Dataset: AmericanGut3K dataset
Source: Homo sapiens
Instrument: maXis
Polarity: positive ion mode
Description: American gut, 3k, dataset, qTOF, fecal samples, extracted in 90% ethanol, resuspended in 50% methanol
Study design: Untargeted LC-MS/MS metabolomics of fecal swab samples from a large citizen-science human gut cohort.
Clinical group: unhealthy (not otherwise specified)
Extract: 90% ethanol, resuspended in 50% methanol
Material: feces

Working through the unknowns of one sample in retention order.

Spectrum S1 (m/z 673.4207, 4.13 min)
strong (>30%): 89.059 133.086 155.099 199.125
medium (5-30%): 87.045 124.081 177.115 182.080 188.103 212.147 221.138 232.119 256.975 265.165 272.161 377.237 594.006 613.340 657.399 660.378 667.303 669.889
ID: Low-mass fragments fit 89.059 C4H9O2+. Often a marker: 89.059 (polyethylene glycol unit); isomers are possible.

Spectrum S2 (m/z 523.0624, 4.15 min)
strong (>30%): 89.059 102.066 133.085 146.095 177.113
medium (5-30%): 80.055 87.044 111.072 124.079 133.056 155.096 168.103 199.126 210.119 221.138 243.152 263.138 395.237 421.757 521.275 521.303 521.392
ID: Low-mass fragments fit 89.059 C4H9O2+, 87.044 C4H7O2+. Often a marker: 89.059 (polyethylene glycol unit); isomers are possible.

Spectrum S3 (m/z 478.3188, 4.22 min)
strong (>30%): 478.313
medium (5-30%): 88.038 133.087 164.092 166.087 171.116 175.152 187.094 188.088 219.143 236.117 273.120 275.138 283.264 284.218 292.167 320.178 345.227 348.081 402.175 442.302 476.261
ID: Best ion formula, uncertain: C27H44NO6+. This scan alone may not settle the call.

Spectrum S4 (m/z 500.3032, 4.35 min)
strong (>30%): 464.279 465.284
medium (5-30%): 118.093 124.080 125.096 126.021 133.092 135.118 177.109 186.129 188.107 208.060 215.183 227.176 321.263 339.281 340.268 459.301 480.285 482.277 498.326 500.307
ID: Tentatively Taurodeoxycholic acid, CC(CCC(=O)NCCS(=O)(=O)O)C1CCC2C3CCC4CC(O)CCC4(C)C3CC(O)C12C or a related isomer (C26H45NO6S, [M+H]+). (p = 0.56).
Structure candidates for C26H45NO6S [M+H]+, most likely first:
  Taurodeoxycholic acid, CC(CCC(=O)NCCS(=O)(=O)O)C1CCC2C3CCC4CC(O)CCC4(C)C3CC(O)C12C 0.11
  CC(CCC(=O)NCCS(=O)(=O)O)C1CCC2C1C(C)CC1C2C(O)CC2CC(O)CCC21C 0.06
  CC(CCC(=O)NCCS(=O)(=O)O)C1CCC2C3C(O)CC4C(O)CCCC4(C)C3CCC12C 0.06
  other 0.77
Fragment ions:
  125.096 C8H13O+
  126.021 C2H8NO3S+
  186.129 C10H20NS+
  188.107 C12H14NO+
  208.060 C10H10NO4+
  215.183 C13H27S+
  227.176 C17H23+
  321.263 C17H37O5+ (loss of C9H9NOS)
  464.279 C26H42NO4S+ (loss of 2 H2O)
  500.307 C26H46NO6S+ precursor

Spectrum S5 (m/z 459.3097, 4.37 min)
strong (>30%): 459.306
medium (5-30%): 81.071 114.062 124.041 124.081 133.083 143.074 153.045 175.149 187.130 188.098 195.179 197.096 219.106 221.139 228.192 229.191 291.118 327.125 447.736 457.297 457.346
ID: Best ion formula, uncertain: C28H43O5+. This scan alone may not settle the call.

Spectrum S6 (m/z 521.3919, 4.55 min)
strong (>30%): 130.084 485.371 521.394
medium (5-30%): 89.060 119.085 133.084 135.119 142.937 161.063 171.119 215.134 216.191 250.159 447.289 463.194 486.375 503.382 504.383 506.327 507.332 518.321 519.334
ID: Best ion formula, uncertain: C30H53N2O5+.

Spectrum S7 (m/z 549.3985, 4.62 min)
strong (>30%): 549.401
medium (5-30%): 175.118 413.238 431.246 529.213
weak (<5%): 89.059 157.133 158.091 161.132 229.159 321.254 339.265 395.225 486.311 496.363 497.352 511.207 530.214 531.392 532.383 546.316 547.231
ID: Low-mass fragments fit 161.132 C12H17+, 89.059 C4H9O2+.

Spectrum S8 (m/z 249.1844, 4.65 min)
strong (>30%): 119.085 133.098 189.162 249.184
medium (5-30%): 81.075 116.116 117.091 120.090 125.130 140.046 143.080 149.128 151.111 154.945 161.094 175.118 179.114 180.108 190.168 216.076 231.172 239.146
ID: Likely formula C16H24O2 ([M+H]+, ion C16H25O2+).
